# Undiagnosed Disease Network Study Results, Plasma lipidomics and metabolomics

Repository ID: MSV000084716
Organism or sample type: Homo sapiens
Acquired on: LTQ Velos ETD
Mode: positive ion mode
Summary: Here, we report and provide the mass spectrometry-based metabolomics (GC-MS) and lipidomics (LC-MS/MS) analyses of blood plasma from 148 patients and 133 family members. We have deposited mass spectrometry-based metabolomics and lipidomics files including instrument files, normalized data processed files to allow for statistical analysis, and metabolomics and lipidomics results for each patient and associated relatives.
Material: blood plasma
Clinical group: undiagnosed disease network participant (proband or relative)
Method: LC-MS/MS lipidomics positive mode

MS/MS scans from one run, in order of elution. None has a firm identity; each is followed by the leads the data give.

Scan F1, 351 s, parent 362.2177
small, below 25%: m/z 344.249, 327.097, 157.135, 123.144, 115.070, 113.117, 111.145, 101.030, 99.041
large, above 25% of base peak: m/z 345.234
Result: Ion formula C17H32NO7+; adduct and structure open. A better scan would help confirm this. Some main peaks are unassigned, so the spectrum may be mixed.

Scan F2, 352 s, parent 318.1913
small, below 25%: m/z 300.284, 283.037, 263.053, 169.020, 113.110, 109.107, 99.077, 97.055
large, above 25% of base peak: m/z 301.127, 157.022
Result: Ion formula C15H28NO6+; adduct and structure open. A better scan would help confirm this.

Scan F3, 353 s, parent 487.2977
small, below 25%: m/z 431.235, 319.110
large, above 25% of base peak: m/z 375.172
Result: [M+H]+ of C29H43O4P; best candidate, uncertain: CC(C)(C)c1cc2c(c(C(C)(C)C)c1)OP(=O)(O)Oc1c(cc(C(C)(C)C)cc1C(C)(C)C)C2.
Candidates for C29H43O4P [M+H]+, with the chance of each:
0.54 CC(C)(C)c1cc2c(c(C(C)(C)C)c1)OP(=O)(O)Oc1c(cc(C(C)(C)C)cc1C(C)(C)C)C2
0.04 CC(C)(C)c1ccc2c(C(C)(C)C)c1Cc1c(C(C)(C)C)ccc(c1C(C)(C)C)OP(=O)(O)O2
0.04 COP1(=O)Oc2c(cc(C(C)(C)C)cc2C(C)(C)C)-c2cc(C(C)(C)C)cc(C(C)(C)C)c2O1
0.04 CC(C)(C)c1cc2c(c(C(C)(C)C)c1)Cc1c(cc(C(C)(C)C)cc1C(C)(C)C)OP(=O)(O)O2
0.34 something else
Annotated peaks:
431.235 C25H36O4P+ loss of C4H8
375.172 C21H28O4P+ loss of C8H16
319.110 C17H20O4P+ loss of C12H24

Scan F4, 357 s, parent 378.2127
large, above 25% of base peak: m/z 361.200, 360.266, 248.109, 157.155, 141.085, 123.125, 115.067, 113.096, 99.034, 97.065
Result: Small ions: 113.096 C7H13O+, 97.065 C6H9O+.

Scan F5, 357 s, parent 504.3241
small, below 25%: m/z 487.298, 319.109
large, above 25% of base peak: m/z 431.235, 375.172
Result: Best ion formula, uncertain: C29H47NO4P+.
Candidates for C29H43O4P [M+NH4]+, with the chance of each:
0.47 CC(C)(C)c1cc2c(c(C(C)(C)C)c1)OP(=O)(O)Oc1c(cc(C(C)(C)C)cc1C(C)(C)C)C2
0.53 something else
Annotated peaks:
487.298 C29H44O4P+ loss of NH3
431.235 C25H36O4P+ loss of C4H11N
375.172 C21H28O4P+ loss of C8H19N
319.109 C17H20O4P+ loss of C12H27N

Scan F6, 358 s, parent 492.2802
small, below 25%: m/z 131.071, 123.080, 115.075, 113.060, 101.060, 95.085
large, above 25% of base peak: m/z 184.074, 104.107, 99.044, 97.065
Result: Small ions: 131.071 C6H11O3+, 123.080 C8H11O+, 115.075 C6H11O2+, 113.060 C6H9O2+, 104.107 C5H14NO+, 101.060 C5H9O2+, 95.085 C7H11+.

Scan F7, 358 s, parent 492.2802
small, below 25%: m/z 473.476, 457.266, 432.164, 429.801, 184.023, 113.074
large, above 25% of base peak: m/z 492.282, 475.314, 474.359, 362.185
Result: Ion formula C23H42NO10+; adduct and structure open. A better scan would help confirm this.

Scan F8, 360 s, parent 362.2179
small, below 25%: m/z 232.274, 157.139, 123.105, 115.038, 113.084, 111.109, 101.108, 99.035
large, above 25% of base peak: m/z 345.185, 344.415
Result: Ion formula C17H32NO7+; adduct and structure open. A better scan would help confirm this.

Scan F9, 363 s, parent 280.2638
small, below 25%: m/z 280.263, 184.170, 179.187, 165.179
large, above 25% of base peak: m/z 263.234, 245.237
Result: Best ion formula, uncertain: C18H34NO+.

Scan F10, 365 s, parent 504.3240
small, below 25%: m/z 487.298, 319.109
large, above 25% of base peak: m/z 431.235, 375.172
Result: Best ion formula, uncertain: C29H47NO4P+.
Candidates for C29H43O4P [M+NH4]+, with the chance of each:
0.47 CC(C)(C)c1cc2c(c(C(C)(C)C)c1)OP(=O)(O)Oc1c(cc(C(C)(C)C)cc1C(C)(C)C)C2
0.53 something else
Annotated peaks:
487.298 C29H44O4P+ loss of NH3
431.235 C25H36O4P+ loss of C4H11N
375.172 C21H28O4P+ loss of C8H19N
319.109 C17H20O4P+ loss of C12H27N

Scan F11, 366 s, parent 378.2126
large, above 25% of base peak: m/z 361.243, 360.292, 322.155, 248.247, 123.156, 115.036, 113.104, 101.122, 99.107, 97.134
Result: Not annotated.

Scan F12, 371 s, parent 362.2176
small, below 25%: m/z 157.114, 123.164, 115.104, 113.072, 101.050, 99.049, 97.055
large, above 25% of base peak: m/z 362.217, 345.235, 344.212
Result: Ion formula C17H32NO7+; adduct and structure open. A better scan would help confirm this.

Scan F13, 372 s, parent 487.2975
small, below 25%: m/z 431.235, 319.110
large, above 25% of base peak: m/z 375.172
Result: [M+H]+ of C29H43O4P; best candidate, uncertain: CC(C)(C)c1cc2c(c(C(C)(C)C)c1)OP(=O)(O)Oc1c(cc(C(C)(C)C)cc1C(C)(C)C)C2.
Candidates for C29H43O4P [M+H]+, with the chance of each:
0.54 CC(C)(C)c1cc2c(c(C(C)(C)C)c1)OP(=O)(O)Oc1c(cc(C(C)(C)C)cc1C(C)(C)C)C2
0.04 CC(C)(C)c1ccc2c(C(C)(C)C)c1Cc1c(C(C)(C)C)ccc(c1C(C)(C)C)OP(=O)(O)O2
0.04 COP1(=O)Oc2c(cc(C(C)(C)C)cc2C(C)(C)C)-c2cc(C(C)(C)C)cc(C(C)(C)C)c2O1
0.04 CC(C)(C)c1cc2c(c(C(C)(C)C)c1)Cc1c(cc(C(C)(C)C)cc1C(C)(C)C)OP(=O)(O)O2
0.34 something else
Annotated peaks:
431.235 C25H36O4P+ loss of C4H8
375.172 C21H28O4P+ loss of C8H16
319.110 C17H20O4P+ loss of C12H24

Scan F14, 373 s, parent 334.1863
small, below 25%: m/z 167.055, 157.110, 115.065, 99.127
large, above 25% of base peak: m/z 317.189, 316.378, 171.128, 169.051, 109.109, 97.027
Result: Ion formula C15H28NO7+; adduct and structure open. A better scan would help confirm this.

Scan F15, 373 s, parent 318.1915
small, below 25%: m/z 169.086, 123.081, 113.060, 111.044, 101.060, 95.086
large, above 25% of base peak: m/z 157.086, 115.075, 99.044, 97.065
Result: Ion C15H28NO6+, likely [M+NH4]+ of C15H24O6; structure open.
Candidates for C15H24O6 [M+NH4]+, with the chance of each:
0.11 CC=COC1C(C2COC(C)(C)O2)OC2OC(C)(C)OC21
0.89 something else
Annotated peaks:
169.086 C9H13O3+ loss of C6H15NO3
157.086 C8H13O3+ loss of C7H15NO3
123.081 C8H11O+ loss of C7H17NO5
115.075 C6H11O2+
113.060 C6H9O2+
111.044 C6H7O2+
101.060 C5H9O2+
99.044 C5H7O2+
97.065 C6H9O+
95.086 C7H11+

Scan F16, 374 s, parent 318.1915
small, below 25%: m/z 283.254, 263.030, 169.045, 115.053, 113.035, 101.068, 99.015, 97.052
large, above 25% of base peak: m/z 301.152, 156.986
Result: Ion formula C15H28NO6+; adduct and structure open. A better scan would help confirm this.

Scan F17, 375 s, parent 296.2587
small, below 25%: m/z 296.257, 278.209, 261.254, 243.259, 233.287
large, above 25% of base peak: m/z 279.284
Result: Best ion formula, uncertain: C18H34NO2+. Some main peaks are unassigned, so the spectrum may be mixed.

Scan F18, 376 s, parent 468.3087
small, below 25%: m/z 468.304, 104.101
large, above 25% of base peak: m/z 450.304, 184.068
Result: Ion formula C22H47NO7P+; adduct and structure open. A better scan would help confirm this.

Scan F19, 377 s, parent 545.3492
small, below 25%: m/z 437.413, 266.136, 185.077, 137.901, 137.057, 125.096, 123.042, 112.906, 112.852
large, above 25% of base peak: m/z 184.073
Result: Best ion formula, uncertain: C31H50N2O4P+. This ion alone may not settle the call.
Annotated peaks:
184.073 C5H15NO4P+
125.096 C8H13O+

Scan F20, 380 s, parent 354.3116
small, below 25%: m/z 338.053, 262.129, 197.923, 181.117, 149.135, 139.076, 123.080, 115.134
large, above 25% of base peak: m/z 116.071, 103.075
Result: Small ions: 139.076 C8H11O2+, 123.080 C8H11O+, 116.071 C5H10NO2+. Candidate ion formulas, none certain: C20H40N3O2+ 0.40.

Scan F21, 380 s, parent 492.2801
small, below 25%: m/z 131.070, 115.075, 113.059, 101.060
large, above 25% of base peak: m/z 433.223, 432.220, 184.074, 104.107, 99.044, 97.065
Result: Small ions: 104.107 C5H14NO+, 101.060 C5H9O2+.

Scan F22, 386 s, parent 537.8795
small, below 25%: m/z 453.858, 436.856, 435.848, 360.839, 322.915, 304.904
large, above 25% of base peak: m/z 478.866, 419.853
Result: Reads as inorganic or metal-containing ion.

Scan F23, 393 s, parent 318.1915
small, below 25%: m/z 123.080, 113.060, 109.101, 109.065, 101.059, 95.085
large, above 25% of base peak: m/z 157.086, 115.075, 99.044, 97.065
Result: Ion C15H28NO6+, likely [M+NH4]+ of C15H24O6; structure open.
Candidates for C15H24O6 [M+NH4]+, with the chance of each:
0.11 CC=COC1C(C2COC(C)(C)O2)OC2OC(C)(C)OC21
0.89 something else
Annotated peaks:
157.086 C8H13O3+ loss of C7H15NO3
123.080 C8H11O+ loss of C7H17NO5
115.075 C6H11O2+
113.060 C6H9O2+
109.101 C8H13+
109.065 C7H9O+
101.059 C5H9O2+
99.044 C5H7O2+
97.065 C6H9O+
95.085 C7H11+

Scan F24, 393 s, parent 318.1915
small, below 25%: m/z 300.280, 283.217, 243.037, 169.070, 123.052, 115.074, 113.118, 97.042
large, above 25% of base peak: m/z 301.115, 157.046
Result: Ion formula C15H28NO6+; adduct and structure open. A better scan would help confirm this. Some main peaks are unassigned, so the spectrum may be mixed.

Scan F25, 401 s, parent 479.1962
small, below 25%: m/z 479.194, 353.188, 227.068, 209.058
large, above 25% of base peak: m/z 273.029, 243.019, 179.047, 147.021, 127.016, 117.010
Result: Ion C21H37O8P2+, likely [M+H]+ of C21H36O8P2; structure open.
Candidates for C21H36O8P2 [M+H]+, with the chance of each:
0.13 COP(=O)(OC)OCC1(CO)COP(Oc2ccc(C(C)(C)C)cc2C(C)(C)C)OC1 (in silico)
0.87 something else
Annotated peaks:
479.194 precursor
353.188 C19H30O4P+ loss of C2H7O4P
273.029 C7H15O7P2+
243.019 C6H13O6P2+
209.058 C7H14O5P+
179.047 C6H12O4P+
147.021 C5H8O3P+
127.016 C2H8O4P+

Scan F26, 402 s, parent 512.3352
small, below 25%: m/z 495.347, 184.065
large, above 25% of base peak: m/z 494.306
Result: Ion formula C24H51NO8P+; adduct and structure open. A better scan would help confirm this. Some main peaks are unassigned, so the spectrum may be mixed.

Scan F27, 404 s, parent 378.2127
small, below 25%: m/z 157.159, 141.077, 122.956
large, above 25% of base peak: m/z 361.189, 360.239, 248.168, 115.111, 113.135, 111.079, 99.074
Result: Small ions: 157.159 C10H21O+, 141.077 C5H9N4O+.

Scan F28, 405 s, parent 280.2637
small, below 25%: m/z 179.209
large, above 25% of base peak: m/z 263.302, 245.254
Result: Ion formula C18H34NO+; adduct and structure open. A better scan would help confirm this. Some main peaks are unassigned, so the spectrum may be mixed.

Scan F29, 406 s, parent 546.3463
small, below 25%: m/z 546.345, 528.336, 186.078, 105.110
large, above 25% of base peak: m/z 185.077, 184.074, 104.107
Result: Best ion formula, uncertain: C28H51NO7P+. The selected precursor is its M+2 isotope peak.

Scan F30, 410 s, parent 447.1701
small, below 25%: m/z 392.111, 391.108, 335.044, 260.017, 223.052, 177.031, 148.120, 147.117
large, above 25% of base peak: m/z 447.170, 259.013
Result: Precursor loses C4H8 to 391.108. Small ions: 147.117 C11H15+.

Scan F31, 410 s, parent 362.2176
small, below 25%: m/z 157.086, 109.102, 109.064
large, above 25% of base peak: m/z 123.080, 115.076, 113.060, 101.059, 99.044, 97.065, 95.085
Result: Ion C17H32NO7+, likely [M+NH4]+ of C17H28O7; structure open.
Annotated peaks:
157.086 C8H13O3+
123.080 C8H11O+
115.076 C6H11O2+
113.060 C6H9O2+
109.102 C8H13+
101.059 C5H9O2+
99.044 C5H7O2+
97.065 C6H9O+
95.085 C7H11+

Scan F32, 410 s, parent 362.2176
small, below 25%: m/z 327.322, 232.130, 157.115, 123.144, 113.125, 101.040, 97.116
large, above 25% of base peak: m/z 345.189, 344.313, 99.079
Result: Ion formula C17H32NO7+; adduct and structure open. A better scan would help confirm this.

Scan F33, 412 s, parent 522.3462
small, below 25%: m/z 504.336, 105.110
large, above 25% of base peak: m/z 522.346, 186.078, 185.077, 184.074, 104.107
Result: Likely the lipid LPC 18:2 (C26H50NO7P, [M+H]+). The selected precursor is its M+2 isotope peak.

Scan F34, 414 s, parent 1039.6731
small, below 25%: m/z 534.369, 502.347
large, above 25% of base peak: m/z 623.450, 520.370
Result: Best ion formula, uncertain: C52H101N2O14P2+. A better scan would help confirm this. Some main peaks are unassigned, so the spectrum may be mixed.
